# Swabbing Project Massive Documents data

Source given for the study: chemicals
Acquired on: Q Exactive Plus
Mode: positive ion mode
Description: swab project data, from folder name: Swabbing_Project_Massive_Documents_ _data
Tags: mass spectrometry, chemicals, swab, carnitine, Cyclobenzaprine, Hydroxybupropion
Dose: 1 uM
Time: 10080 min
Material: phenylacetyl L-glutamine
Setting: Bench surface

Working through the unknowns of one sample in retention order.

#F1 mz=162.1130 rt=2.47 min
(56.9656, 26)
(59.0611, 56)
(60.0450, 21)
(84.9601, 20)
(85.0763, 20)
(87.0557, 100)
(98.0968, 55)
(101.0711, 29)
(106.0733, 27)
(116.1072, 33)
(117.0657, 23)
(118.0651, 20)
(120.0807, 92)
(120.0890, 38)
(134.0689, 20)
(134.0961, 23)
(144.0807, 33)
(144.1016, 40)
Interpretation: Tentative composition C7H16NO3+.

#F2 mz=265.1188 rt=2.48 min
(71.0498, 39) (C4H7O+)
(81.0705, 57) (C6H9+)
(85.0653, 38) (C5H9O+)
(93.0703, 72) (C7H9+ (piece *Cc1ccccc1))
(95.0495, 52) (C6H7O+)
(95.0859, 51) (C7H11+)
(99.0445, 100) (C5H7O2+)
(105.0702, 52) (C8H9+)
(107.0860, 41) (C8H11+)
(109.0654, 61) (C7H9O+)
(119.0858, 45) (C9H11+)
(121.1016, 41) (C9H13+)
(123.0808, 44) (C8H11O+)
(135.0804, 52) (C9H11O+)
(145.1013, 41) (C11H13+)
(147.0806, 42) (C10H11O+)
(205.1223, 56)
(247.1326, 81)
Interpretation: [M+H]+ of C13H16N2O4, probably Phenylacetylglutamine, NC(=O)CCC(NC(=O)Cc1ccccc1)C(=O)O. Class: Carboxylic acids and derivatives. A better scan would help confirm this.
Chance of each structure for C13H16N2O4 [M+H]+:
  Phenylacetylglutamine, NC(=O)CCC(NC(=O)Cc1ccccc1)C(=O)O, p=72%
  NC(=O)CCC(NC(=O)C=CC1C=CC=C1)C(=O)O (in silico), p=3%
  none of these, p=25%

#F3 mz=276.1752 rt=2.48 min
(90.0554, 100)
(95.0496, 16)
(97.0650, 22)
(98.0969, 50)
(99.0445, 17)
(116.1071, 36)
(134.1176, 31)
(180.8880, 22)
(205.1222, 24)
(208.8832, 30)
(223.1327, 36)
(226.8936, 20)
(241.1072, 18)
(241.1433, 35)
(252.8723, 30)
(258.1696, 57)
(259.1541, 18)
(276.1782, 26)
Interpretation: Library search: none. Formula: undetermined. By mass alone: 134.1176 C6H16NO2+, 98.0969 C6H12N+, 90.0554 C3H8NO2+.

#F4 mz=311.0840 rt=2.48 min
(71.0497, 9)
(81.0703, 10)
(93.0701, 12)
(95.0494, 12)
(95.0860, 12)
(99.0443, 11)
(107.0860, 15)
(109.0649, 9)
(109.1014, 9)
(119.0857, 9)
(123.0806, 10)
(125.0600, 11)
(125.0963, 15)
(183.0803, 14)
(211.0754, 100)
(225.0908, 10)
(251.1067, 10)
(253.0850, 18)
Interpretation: Reads as metal adduct ion.

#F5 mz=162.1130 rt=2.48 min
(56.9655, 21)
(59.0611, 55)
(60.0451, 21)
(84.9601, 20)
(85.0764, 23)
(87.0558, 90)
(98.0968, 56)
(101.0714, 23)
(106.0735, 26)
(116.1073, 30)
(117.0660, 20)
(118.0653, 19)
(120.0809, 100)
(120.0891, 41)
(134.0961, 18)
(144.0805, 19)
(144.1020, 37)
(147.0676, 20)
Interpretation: Tentative composition C7H16NO3+.

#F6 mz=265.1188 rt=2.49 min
(67.0549, 45) (C5H7+)
(81.0705, 70) (C6H9+)
(93.0703, 76) (C7H9+ (piece *Cc1ccccc1))
(95.0496, 59) (C6H7O+)
(95.0861, 59) (C7H11+)
(99.0445, 100) (C5H7O2+)
(105.0704, 52) (C8H9+)
(107.0860, 56) (C8H11+)
(109.0653, 71) (C7H9O+)
(119.0859, 61) (C9H11+)
(121.0650, 52) (C8H9O+ (piece *C(=O)Cc1ccccc1))
(121.1013, 58) (C9H13+)
(135.0806, 67) (C9H11O+)
(145.1011, 46) (C11H13+)
(161.0965, 45) (C11H13O+)
(187.1112, 45)
(205.1221, 56)
(247.1325, 92)
Interpretation: [M+H]+ of C13H16N2O4, probably Phenylacetylglutamine, NC(=O)CCC(NC(=O)Cc1ccccc1)C(=O)O. Class: Carboxylic acids and derivatives. A better scan would help confirm this.
Chance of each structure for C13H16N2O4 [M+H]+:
  Phenylacetylglutamine, NC(=O)CCC(NC(=O)Cc1ccccc1)C(=O)O, p=72%
  NC(=O)CCC(NC(=O)C=CC1C=CC=C1)C(=O)O (in silico), p=3%
  none of these, p=25%

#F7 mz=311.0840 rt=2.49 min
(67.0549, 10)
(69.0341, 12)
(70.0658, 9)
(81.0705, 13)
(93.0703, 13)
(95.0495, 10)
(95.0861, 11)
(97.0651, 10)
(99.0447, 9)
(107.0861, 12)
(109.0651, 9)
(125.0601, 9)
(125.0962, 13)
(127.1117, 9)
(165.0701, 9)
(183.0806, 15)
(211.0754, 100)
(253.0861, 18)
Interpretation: Reads as metal adduct ion.

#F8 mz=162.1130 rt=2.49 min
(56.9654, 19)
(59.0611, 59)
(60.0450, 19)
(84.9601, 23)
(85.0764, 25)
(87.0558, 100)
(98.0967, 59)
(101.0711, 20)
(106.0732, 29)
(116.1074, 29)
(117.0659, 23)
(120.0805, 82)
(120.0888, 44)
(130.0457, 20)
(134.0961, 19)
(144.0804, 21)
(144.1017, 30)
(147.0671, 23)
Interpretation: Tentative composition C7H16NO3+.

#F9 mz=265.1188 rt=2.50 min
(81.0705, 47) (C6H9+)
(85.0653, 44) (C5H9O+)
(93.0704, 71) (C7H9+ (piece *Cc1ccccc1))
(95.0495, 61) (C6H7O+)
(99.0445, 100) (C5H7O2+)
(105.0702, 58) (C8H9+)
(107.0859, 49) (C8H11+)
(109.0652, 65) (C7H9O+)
(119.0858, 45) (C9H11+)
(121.0650, 60) (C8H9O+ (piece *C(=O)Cc1ccccc1))
(121.1018, 42) (C9H13+)
(123.0807, 54) (C8H11O+)
(135.0804, 49) (C9H11O+)
(147.0804, 45) (C10H11O+)
(187.1118, 42)
(205.1220, 71)
(207.1015, 45) (C12H15O3+ loss of CH2N2O)
(247.1330, 86)
Interpretation: [M+H]+ of C13H16N2O4, probably Phenylacetylglutamine, NC(=O)CCC(NC(=O)Cc1ccccc1)C(=O)O. Class: Carboxylic acids and derivatives. A better scan would help confirm this.
Chance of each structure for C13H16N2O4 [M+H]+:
  Phenylacetylglutamine, NC(=O)CCC(NC(=O)Cc1ccccc1)C(=O)O, p=72%
  none of these, p=28%

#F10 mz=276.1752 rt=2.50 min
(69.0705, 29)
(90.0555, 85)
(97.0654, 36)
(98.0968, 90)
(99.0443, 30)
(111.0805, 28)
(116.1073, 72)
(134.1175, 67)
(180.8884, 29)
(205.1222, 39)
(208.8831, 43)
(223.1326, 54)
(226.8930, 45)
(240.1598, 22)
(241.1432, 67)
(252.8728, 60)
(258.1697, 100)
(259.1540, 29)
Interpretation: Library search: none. Formula: undetermined. By mass alone: 134.1175 C6H16NO2+, 98.0968 C6H12N+, 97.0654 C6H9O+, 90.0555 C3H8NO2+, 69.0705 C5H9+.

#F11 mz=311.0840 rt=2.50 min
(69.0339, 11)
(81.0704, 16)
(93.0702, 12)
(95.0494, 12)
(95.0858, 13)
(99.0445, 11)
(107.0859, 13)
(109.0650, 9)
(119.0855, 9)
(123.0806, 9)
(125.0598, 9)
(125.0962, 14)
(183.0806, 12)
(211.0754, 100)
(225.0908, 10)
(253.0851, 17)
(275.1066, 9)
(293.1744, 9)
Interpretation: Reads as metal adduct ion.

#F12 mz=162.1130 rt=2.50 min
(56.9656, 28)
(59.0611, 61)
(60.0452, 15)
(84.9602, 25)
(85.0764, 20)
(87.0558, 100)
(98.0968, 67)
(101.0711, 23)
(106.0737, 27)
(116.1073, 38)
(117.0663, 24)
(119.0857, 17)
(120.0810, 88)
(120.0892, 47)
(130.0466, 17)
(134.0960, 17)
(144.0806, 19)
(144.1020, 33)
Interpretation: Tentative composition C7H16NO3+.

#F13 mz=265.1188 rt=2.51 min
(81.0705, 50) (C6H9+)
(85.0652, 49) (C5H9O+)
(91.0547, 48) (C7H7+ benzyl/tropylium)
(93.0703, 85) (C7H9+ (piece *Cc1ccccc1))
(95.0495, 63) (C6H7O+)
(95.0858, 54) (C7H11+)
(99.0445, 100) (C5H7O2+)
(105.0702, 48) (C8H9+)
(107.0858, 52) (C8H11+)
(109.0652, 68) (C7H9O+)
(119.0854, 62) (C9H11+)
(121.0650, 44) (C8H9O+ (piece *C(=O)Cc1ccccc1))
(121.1014, 48) (C9H13+)
(135.0806, 48) (C9H11O+)
(187.1123, 46)
(205.1225, 70)
(207.1011, 49) (C12H15O3+ loss of CH2N2O)
(247.1326, 87)
Interpretation: [M+H]+ of C13H16N2O4, probably Phenylacetylglutamine, NC(=O)CCC(NC(=O)Cc1ccccc1)C(=O)O. Class: Carboxylic acids and derivatives. A better scan would help confirm this.
Chance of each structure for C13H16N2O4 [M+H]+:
  Phenylacetylglutamine, NC(=O)CCC(NC(=O)Cc1ccccc1)C(=O)O, p=74%
  none of these, p=26%

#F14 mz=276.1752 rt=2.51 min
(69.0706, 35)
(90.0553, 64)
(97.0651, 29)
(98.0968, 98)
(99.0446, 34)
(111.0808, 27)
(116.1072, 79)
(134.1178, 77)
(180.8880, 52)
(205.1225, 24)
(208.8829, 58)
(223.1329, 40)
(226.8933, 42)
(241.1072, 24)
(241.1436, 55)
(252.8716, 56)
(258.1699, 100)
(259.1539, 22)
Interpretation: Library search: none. Formula: undetermined. By mass alone: 134.1178 C6H16NO2+, 98.0968 C6H12N+, 90.0553 C3H8NO2+, 69.0706 C5H9+.

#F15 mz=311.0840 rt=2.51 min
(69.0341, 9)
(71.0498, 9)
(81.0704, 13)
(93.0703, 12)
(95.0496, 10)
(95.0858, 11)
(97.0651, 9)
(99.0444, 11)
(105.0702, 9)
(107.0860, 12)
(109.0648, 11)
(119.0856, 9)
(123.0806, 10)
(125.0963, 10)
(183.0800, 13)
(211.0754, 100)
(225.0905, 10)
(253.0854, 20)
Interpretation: Reads as metal adduct ion.

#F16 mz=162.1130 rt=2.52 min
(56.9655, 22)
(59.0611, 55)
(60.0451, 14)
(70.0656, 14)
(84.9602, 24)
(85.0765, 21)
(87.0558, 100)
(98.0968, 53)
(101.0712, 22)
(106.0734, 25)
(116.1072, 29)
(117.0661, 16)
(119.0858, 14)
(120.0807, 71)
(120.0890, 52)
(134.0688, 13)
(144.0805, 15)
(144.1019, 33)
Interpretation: Tentative composition C7H16NO3+.

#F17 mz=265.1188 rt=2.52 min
(67.0550, 43) (C5H7+)
(81.0705, 50) (C6H9+)
(85.0653, 40) (C5H9O+)
(93.0704, 81) (C7H9+)
(95.0496, 60) (C6H7O+)
(95.0861, 48) (C7H11+)
(99.0445, 86) (C5H7O2+)
(105.0702, 50) (C8H9+)
(109.0650, 56) (C7H9O+)
(119.0859, 50) (C9H11+)
(121.0650, 41) (C8H9O+)
(123.0806, 43) (C8H11O+)
(135.0805, 58) (C9H11O+)
(161.0962, 42) (C11H13O+)
(187.1117, 45)
(205.1222, 62)
(207.1014, 43) (C12H15O3+ loss of CH2N2O)
(247.1326, 100)
Interpretation: The ion is C13H17N2O4+. A better scan would help confirm this.

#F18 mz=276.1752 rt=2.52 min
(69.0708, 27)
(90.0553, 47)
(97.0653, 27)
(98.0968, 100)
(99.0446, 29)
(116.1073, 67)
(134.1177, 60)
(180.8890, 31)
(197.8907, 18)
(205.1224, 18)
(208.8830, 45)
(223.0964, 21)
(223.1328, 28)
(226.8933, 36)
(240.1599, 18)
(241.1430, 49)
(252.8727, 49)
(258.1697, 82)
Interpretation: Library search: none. Formula: undetermined. By mass alone: 134.1177 C6H16NO2+, 98.0968 C6H12N+, 90.0553 C3H8NO2+, 69.0708 C5H9+.

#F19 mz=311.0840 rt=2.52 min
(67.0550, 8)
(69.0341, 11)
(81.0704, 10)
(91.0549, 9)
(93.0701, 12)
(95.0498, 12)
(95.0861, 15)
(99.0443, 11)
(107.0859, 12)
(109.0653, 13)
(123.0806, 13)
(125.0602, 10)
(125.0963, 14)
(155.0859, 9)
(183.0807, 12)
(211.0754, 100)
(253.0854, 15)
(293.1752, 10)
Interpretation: Reads as metal adduct ion.

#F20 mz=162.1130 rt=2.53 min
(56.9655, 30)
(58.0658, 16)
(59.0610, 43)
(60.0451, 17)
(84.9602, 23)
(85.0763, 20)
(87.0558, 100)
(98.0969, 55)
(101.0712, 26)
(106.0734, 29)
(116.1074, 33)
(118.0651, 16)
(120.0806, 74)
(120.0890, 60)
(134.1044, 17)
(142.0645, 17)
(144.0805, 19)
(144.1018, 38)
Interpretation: Tentative composition C7H16NO3+.

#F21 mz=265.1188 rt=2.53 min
(81.0704, 60) (C6H9+)
(85.0654, 45) (C5H9O+)
(93.0703, 82) (C7H9+)
(95.0497, 62) (C6H7O+)
(95.0861, 50) (C7H11+)
(99.0445, 97) (C5H7O2+)
(105.0702, 56) (C8H9+)
(107.0859, 41) (C8H11+)
(109.0650, 53) (C7H9O+)
(119.0857, 56) (C9H11+)
(121.1011, 47) (C9H13+)
(123.0805, 48) (C8H11O+)
(135.0806, 44) (C9H11O+)
(159.1167, 41) (C12H15+)
(161.0960, 44) (C11H13O+)
(187.1118, 42)
(205.1224, 52)
(247.1323, 100)
Interpretation: The ion is C13H17N2O4+. A better scan would help confirm this.

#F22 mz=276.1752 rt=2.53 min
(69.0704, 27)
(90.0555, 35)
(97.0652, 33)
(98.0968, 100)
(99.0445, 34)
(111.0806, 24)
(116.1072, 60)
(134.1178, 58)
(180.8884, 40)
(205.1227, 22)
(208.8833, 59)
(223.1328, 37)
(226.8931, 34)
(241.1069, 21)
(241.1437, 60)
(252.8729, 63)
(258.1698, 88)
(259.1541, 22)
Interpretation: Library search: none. Formula: undetermined. By mass alone: 134.1178 C6H16NO2+, 98.0968 C6H12N+, 90.0555 C3H8NO2+, 69.0704 C5H9+.

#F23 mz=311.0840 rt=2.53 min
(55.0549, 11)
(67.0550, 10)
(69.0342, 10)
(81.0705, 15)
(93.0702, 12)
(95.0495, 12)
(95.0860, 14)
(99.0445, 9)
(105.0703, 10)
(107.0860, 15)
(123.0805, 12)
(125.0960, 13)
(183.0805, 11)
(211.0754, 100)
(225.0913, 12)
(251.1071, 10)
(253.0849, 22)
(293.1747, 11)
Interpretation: Reads as metal adduct ion.

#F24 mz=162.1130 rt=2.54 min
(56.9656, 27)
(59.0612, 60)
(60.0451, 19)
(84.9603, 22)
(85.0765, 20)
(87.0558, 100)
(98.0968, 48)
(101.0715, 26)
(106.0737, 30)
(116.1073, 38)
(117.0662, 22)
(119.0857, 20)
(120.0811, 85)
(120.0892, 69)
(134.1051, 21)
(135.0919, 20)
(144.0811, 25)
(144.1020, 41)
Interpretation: Tentative composition C7H16NO3+. Much of the strong signal is not assigned to this ion.

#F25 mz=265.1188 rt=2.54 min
(71.0498, 54) (C4H7O+)
(81.0704, 45) (C6H9+)
(85.0653, 45) (C5H9O+)
(91.0546, 43) (C7H7+)
(93.0703, 77) (C7H9+)
(95.0497, 62) (C6H7O+)
(95.0859, 46) (C7H11+)
(99.0445, 91) (C5H7O2+)
(105.0702, 59) (C8H9+)
(107.0860, 49) (C8H11+)
(109.0652, 67) (C7H9O+)
(119.0860, 65) (C9H11+)
(123.0804, 47) (C8H11O+)
(135.0806, 44) (C9H11O+)
(187.1118, 44)
(205.1221, 52)
(207.1015, 50) (C12H15O3+ loss of CH2N2O)
(247.1323, 100)
Interpretation: The ion is C13H17N2O4+. Class: Carboxylic acids and derivatives. A better scan would help confirm this.
